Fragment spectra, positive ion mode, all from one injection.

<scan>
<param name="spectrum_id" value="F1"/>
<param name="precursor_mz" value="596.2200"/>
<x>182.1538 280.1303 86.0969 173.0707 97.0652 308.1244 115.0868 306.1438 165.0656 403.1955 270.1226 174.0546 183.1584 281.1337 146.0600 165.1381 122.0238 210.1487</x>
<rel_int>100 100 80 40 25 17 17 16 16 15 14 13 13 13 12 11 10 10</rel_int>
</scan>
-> Low-mass fragments fit 115.0868 C5H11N2O+, 97.0652 C6H9O+, 86.0969 C5H12N+. RT 13.7 min.

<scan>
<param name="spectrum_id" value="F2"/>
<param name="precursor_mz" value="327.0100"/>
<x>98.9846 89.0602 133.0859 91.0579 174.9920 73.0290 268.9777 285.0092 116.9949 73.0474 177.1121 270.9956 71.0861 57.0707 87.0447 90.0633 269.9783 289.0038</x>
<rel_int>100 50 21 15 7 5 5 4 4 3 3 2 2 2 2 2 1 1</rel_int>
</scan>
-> Low-mass fragments fit 89.0602 C4H9O2+. RT 13.8 min.

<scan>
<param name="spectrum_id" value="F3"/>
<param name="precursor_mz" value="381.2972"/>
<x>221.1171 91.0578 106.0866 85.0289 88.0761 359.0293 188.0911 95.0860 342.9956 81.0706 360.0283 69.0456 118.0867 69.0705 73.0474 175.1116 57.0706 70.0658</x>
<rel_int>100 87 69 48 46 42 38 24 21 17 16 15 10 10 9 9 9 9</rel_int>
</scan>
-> Low-mass fragments fit 118.0867 C5H12NO2+, 106.0866 C4H12NO2+, 95.0860 C7H11+, 88.0761 C4H10NO+, 85.0289 C4H5O2+, 81.0706 C6H9+, 70.0658 C4H8N+, 69.0705 C5H9+, 57.0706 C4H9+. RT 13.8 min.

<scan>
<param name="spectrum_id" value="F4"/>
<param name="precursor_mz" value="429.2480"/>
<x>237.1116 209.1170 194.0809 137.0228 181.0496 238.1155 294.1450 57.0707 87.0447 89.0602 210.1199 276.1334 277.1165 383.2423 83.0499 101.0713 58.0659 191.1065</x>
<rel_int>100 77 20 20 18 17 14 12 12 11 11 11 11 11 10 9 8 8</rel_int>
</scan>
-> Formula candidates: C23H33N4O4+ (score 0.11, explains 71%). Low-mass fragments fit 101.0713 C4H9N2O+, 89.0602 C4H9O2+, 87.0447 C4H7O2+, 83.0499 C5H7O+, 58.0659 C3H8N+. RT 13.8 min.

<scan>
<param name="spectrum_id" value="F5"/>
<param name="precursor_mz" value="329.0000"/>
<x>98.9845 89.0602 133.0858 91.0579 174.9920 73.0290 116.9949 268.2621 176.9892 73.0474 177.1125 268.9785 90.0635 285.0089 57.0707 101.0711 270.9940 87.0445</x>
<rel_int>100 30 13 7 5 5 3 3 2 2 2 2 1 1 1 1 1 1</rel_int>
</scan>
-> Low-mass fragments fit 89.0602 C4H9O2+, 73.0290 C3H5O2+. RT 13.9 min.

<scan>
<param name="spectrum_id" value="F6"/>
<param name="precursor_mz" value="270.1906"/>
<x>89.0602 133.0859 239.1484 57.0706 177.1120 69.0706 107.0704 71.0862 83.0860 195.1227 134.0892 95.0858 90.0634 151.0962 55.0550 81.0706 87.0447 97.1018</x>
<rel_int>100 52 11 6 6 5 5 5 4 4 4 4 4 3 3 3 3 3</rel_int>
<annotation>"C4H9O2+" "C6H13O3+" "" "C4H9+" "C8H17O4+ loss of C3H11NO2" "C5H9+" "C4H11O3+" "C5H11+" "C6H11+" "C8H19O5+ loss of C3H9NO" "" "C7H11+" "" "" "" "" "" ""</annotation>
</scan>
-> Tentatively 2,5,8,11,14-Pentaoxahexadecan-16-ol, COCCOCCOCCOCCOCCO or a related isomer (C11H24O6, [M+NH4]+). Likely class: Organooxygen compounds. RT 13.9 min.
Chance of each structure for C11H24O6 [M+NH4]+: 2,5,8,11,14-Pentaoxahexadecan-16-ol, COCCOCCOCCOCCOCCO: 0.30; something else: 0.70

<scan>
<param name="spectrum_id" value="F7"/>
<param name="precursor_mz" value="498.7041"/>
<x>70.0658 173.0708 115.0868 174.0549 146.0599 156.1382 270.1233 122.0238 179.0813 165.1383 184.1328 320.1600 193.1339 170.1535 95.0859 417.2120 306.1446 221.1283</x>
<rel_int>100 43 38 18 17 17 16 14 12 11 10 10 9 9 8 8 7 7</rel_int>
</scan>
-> Low-mass fragments fit 115.0868 C5H11N2O+, 95.0859 C7H11+, 70.0658 C4H8N+. RT 13.9 min.

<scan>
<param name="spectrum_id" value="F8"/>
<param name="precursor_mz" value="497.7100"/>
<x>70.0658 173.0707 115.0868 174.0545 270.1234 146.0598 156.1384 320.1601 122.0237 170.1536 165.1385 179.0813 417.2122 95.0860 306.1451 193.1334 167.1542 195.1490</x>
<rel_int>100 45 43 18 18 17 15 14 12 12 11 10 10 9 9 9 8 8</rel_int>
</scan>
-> Low-mass fragments fit 156.1384 C9H18NO+, 122.0237 C6H4NO2+, 115.0868 C5H11N2O+, 95.0860 C7H11+, 70.0658 C4H8N+. RT 13.9 min.

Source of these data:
Organism: Theonella swinhoei
Instrument: Q Exactive
Preparation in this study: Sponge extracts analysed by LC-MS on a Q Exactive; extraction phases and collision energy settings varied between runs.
Data set: Theonella swinhoei (white chemotype)
MassIVE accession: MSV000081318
